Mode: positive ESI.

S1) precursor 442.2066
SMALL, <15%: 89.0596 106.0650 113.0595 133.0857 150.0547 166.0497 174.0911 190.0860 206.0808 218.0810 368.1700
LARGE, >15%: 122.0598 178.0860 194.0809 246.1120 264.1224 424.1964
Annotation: Ion formula probably C21H32NO9+. This scan alone may not settle the call. (p = 0.85). Retention 3.1 min.
Peak formulas, by exact mass: 89.0596: C4H9O2+ | 106.0650: C7H8N+ | 113.0595: C6H9O2+ | 122.0598: C7H8NO+ | 133.0857: C6H13O3+ | 150.0547: C8H8NO2+ | 166.0497: C8H8NO3+ | 174.0911: C11H12NO+ | 178.0860: C10H12NO2+ | 190.0860: C11H12NO2+ | 194.0809: C10H12NO3+ | 206.0808: C11H12NO3+ | 218.0810: C12H12NO3+ | 246.1120: C14H16NO3+ | 264.1224: C14H18NO4+ | 368.1700: C18H26NO7+ loss of C3H6O2 | 424.1964: C21H30NO8+ loss of H2O

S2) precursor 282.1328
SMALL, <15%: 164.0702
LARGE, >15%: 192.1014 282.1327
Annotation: Ion C14H20NO5+, likely [M+H]+ of C14H19NO5; structure open. (p = 0.89). Retention 3.3 min.
Peak formulas, by exact mass: 164.0702: C9H10NO2+ | 192.1014: C11H14NO2+ loss of C3H6O3 | 282.1327: C14H20NO5+ precursor

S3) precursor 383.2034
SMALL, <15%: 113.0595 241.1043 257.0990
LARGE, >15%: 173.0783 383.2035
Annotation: Ion C18H32NaO7+, likely [M+Na]+ of C18H32O7; structure open. (p = 0.85). Retention 3.4 min.
Peak formulas, by exact mass: 113.0595: C6H9O2+ | 173.0783: C6H14NaO4+ | 241.1043: C10H18NaO5+ | 257.0990: C10H18NaO6+ | 383.2035: C18H32NaO7+ precursor

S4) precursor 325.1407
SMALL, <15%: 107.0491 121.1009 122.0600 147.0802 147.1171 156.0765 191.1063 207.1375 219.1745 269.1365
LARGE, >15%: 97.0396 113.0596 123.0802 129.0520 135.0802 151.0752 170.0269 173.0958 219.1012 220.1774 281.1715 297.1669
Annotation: Fragments with one fitting formula: 156.0765 C6H10N3O2+, 147.1171 C11H15+, 135.0802 C9H11O+, 123.0802 C8H11O+, 122.0600 C7H8NO+, 121.1009 C9H13+, 113.0596 C6H9O2+, 107.0491 C7H7O+, 97.0396 C4H5N2O+. Retention 3.4 min.

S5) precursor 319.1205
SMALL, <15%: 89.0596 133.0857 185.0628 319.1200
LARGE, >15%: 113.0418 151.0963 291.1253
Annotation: Ion formula probably C14H23O6S+. This ion alone may not settle the call. (p = 0.82). Retention 3.4 min.
Peak formulas, by exact mass: 89.0596: C4H9O2+ | 113.0418: C6H9S+ | 133.0857: C6H13O3+ | 151.0963: C6H15O4+ | 185.0628: C9H13O2S+ | 291.1253: C13H23O5S+ loss of CO | 319.1200: C14H23O6S+ precursor

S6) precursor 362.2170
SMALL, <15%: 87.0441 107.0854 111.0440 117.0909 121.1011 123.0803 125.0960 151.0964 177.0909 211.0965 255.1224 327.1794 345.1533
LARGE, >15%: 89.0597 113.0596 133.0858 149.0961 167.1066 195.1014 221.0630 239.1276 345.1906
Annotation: Ion C17H32NO7+, likely [M+NH4]+ of C17H28O7; structure open. (p = 0.84). Retention 3.1 min.
Peak formulas, by exact mass: 87.0441: C4H7O2+ | 89.0597: C4H9O2+ | 107.0854: C8H11+ | 111.0440: C6H7O2+ | 113.0596: C6H9O2+ | 117.0909: C6H13O2+ | 121.1011: C9H13+ | 123.0803: C8H11O+ | 125.0960: C8H13O+ | 133.0858: C6H13O3+ | 149.0961: C10H13O+ | 151.0964: C6H15O4+ | 167.1066: C10H15O2+ | 177.0909: C11H13O2+ | 195.1014: C11H15O3+ | 327.1794: C17H27O6+ loss of H2O + NH3 | 345.1906: C17H29O7+ loss of NH3

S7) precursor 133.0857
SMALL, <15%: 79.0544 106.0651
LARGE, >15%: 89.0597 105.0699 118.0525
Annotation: Ranked ion formulas (unconfirmed): C6H13O3+ (score 0.56, explains 41%). The first would be C6H12O3 as [M+H]+. Under C6H13O3+: assigned ions: 89.0597 C4H9O2+, 79.0544 C6H7+. Retention 3.3 min.

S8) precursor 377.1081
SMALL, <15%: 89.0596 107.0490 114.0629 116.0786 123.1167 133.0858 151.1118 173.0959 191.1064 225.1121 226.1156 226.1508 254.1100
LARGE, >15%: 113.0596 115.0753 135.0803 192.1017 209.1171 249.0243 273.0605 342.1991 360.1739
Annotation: Fragments with one fitting formula: 135.0803 C9H11O+, 115.0753 C6H11O2+, 113.0596 C6H9O2+, 107.0490 C7H7O+, 89.0596 C4H9O2+. Ranked ion formulas (unconfirmed): C16H17N4O7+ (score 0.24, explains 72%). Retention 3.2 min.

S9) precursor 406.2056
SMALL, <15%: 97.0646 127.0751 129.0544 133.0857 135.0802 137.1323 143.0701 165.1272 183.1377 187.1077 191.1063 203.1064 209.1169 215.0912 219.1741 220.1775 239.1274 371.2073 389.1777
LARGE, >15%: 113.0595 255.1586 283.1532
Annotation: Ion C18H32NO9+, likely [M+NH4]+ of C18H28O9; structure open. This scan alone may not settle the call. (p = 0.87). Retention 3.4 min.
Peak formulas, by exact mass: 97.0646: C6H9O+ | 113.0595: C6H9O2+ | 127.0751: C7H11O2+ | 129.0544: C6H9O3+ | 133.0857: C6H13O3+ | 135.0802: C9H11O+ | 137.1323: C10H17+ | 143.0701: C7H11O3+ | 165.1272: C11H17O+ | 183.1377: C11H19O2+ | 191.1063: C12H15O2+ | 203.1064: C13H15O2+ | 209.1169: C12H17O3+ | 215.0912: C10H15O5+ | 219.1741: C15H23O+ | 239.1274: C13H19O4+ | 255.1586: C14H23O4+ | 283.1532: C15H23O5+

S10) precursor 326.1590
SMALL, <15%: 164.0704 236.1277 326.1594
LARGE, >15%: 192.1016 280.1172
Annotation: Ion formula probably C16H24NO6+. This scan alone may not settle the call. (p = 0.85). Retention 3.3 min.
Peak formulas, by exact mass: 164.0704: C9H10NO2+ | 192.1016: C11H14NO2+ | 236.1277: C13H18NO3+ loss of C3H6O3 | 280.1172: C14H18NO5+ loss of C2H6O | 326.1594: C16H24NO6+ precursor

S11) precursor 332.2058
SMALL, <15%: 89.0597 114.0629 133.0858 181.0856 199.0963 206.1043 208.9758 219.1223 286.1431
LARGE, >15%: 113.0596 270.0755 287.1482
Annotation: Ion formula probably C16H30NO6+. (p = 0.70). Retention 3.3 min.
Peak formulas, by exact mass: 89.0597: C4H9O2+ | 113.0596: C6H9O2+ | 133.0858: C6H13O3+ | 181.0856: C10H13O3+ | 199.0963: C10H15O4+ | 219.1223: C10H19O5+ | 287.1482: C14H23O6+ loss of C2H7N

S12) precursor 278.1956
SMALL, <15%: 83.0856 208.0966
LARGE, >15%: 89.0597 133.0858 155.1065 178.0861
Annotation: Ion C13H28NO5+, likely [M+NH4]+ of C13H24O5; structure open. (p = 0.85). Retention 3.2 min.
Peak formulas, by exact mass: 83.0856: C6H11+ | 89.0597: C4H9O2+ | 133.0858: C6H13O3+

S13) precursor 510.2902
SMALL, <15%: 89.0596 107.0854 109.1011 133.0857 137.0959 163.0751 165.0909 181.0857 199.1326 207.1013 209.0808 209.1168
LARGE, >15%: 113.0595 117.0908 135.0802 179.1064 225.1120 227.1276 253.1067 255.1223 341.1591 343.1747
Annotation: Fragments with one fitting formula: 137.0959 C9H13O+, 135.0802 C9H11O+, 133.0857 C6H13O3+, 117.0908 C6H13O2+, 113.0595 C6H9O2+, 107.0854 C8H11+, 89.0596 C4H9O2+. Retention 3.2 min.

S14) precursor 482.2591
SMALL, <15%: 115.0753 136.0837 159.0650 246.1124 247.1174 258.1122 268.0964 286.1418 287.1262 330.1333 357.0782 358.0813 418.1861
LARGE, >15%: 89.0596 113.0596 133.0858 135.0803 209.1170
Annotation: Fragments with one fitting formula: 135.0803 C9H11O+, 133.0858 C6H13O3+, 115.0753 C6H11O2+, 113.0596 C6H9O2+, 89.0596 C4H9O2+. Retention 3.4 min.

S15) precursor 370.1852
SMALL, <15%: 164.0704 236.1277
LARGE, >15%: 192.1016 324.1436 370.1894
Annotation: Ion formula probably C18H28NO7+. This ion alone may not settle the call. (p = 0.64). Retention 3.3 min.
Peak formulas, by exact mass: 164.0704: C9H10NO2+ | 192.1016: C11H14NO2+ | 236.1277: C13H18NO3+ | 324.1436: C16H22NO6+ loss of C2H6O | 370.1894: C18H28NO7+ precursor

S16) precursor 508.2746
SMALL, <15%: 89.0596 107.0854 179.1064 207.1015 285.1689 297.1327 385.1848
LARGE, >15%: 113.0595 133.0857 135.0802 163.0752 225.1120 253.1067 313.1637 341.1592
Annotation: Fragments with one fitting formula: 135.0802 C9H11O+, 133.0857 C6H13O3+, 113.0595 C6H9O2+, 107.0854 C8H11+, 89.0596 C4H9O2+. Retention 3.1 min.

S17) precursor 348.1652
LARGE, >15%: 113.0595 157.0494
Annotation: Ranked ion formulas (unconfirmed): C15H26NO8+ (score 0.84, explains 95%). The first would be C15H22O8 as [M+NH4]+. Under C15H26NO8+: fragments: 157.0494 C7H9O4+, 113.0595 C6H9O2+. Retention 3.1 min.

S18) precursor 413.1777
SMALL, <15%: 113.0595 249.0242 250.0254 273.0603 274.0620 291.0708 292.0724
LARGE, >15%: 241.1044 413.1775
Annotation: Ion C18H30NaO9+, likely [M+Na]+ of C18H30O9; structure open. This scan alone may not settle the call. (p = 0.72). Retention 3.1 min.
Peak formulas, by exact mass: 113.0595: C6H9O2+ | 241.1044: C10H18NaO5+ | 249.0242: C8H9O9+ | 273.0603: C11H13O8+ | 291.0708: C11H15O9+ | 413.1775: C18H30NaO9+ precursor

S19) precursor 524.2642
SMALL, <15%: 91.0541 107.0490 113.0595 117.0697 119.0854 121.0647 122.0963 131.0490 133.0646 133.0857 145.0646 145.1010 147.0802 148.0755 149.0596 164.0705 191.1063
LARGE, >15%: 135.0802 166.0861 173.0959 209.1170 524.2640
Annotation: Ranked ion formulas (unconfirmed): C30H38NO7+ (score 0.71, explains 100%). Under C30H38NO7+: main product ions: 209.1170 C12H17O3+, 191.1063 C12H15O2+, 173.0959 C12H13O+, 166.0861 C9H12NO2+, 164.0705 C9H10NO2+, 149.0596 C9H9O2+, 148.0755 C9H10NO+, 147.0802 C10H11O+, 145.1010 C11H13+, 145.0646 C10H9O+, 135.0802 C9H11O+, 133.0646 C9H9O+, 131.0490 C9H7O+, 122.0963 C8H12N+, 121.0647 C8H9O+, 119.0854 C9H11+, 117.0697 C9H9+, 113.0595 C6H9O2+, 107.0490 C7H7O+, 91.0541 C7H7+. Retention 3.1 min.

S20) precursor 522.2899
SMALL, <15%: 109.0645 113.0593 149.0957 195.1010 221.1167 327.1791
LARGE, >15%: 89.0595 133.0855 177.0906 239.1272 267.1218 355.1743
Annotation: Ion C24H44NO11+, likely [M+NH4]+ of C24H40O11; structure open. (p = 0.85). Retention 3.3 min.
Peak formulas, by exact mass: 89.0595: C4H9O2+ | 109.0645: C7H9O+ | 113.0593: C6H9O2+ | 133.0855: C6H13O3+ | 149.0957: C10H13O+ | 177.0906: C11H13O2+ | 195.1010: C11H15O3+ | 221.1167: C13H17O3+ | 239.1272: C13H19O4+ | 267.1218: C14H19O5+ | 327.1791: C17H27O6+

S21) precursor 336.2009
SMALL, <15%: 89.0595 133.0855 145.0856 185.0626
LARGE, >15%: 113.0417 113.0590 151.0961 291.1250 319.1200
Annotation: Ion C15H30NO7+, likely [M+NH4]+ of C15H26O7; structure open. Some main peaks are unassigned, so the spectrum may be mixed. Retention 3.4 min.

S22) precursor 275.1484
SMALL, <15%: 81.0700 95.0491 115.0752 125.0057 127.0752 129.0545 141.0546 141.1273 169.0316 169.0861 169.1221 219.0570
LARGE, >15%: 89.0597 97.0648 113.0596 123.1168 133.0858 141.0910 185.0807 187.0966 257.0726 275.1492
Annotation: The ion is C13H23O6+. This scan alone may not settle the call. (p = 0.92). Retention 3.0 min.
Peak formulas, by exact mass: 81.0700: C6H9+ | 89.0597: C4H9O2+ | 95.0491: C6H7O+ | 97.0648: C6H9O+ | 113.0596: C6H9O2+ | 115.0752: C6H11O2+ | 123.1168: C9H15+ | 127.0752: C7H11O2+ | 129.0545: C6H9O3+ | 133.0858: C6H13O3+ | 141.0546: C7H9O3+ | 141.0910: C8H13O2+ | 141.1273: C9H17O+ | 169.0861: C9H13O3+ | 169.1221: C10H17O2+ | 185.0807: C9H13O4+ loss of C4H10O2 | 187.0966: C9H15O4+ loss of C4H8O2 | 275.1492: C13H23O6+ precursor

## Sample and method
Species: Homo sapiens
Instrument: Q Exactive
Run details: material: tooth powder; method: C18 reverse phase, ESI positive, Q Exactive; extract: methanol-water (1:1); clinical group: no disease reported
Study: phase2 1000 teeth
Tags: Teeth, Stains
Accession: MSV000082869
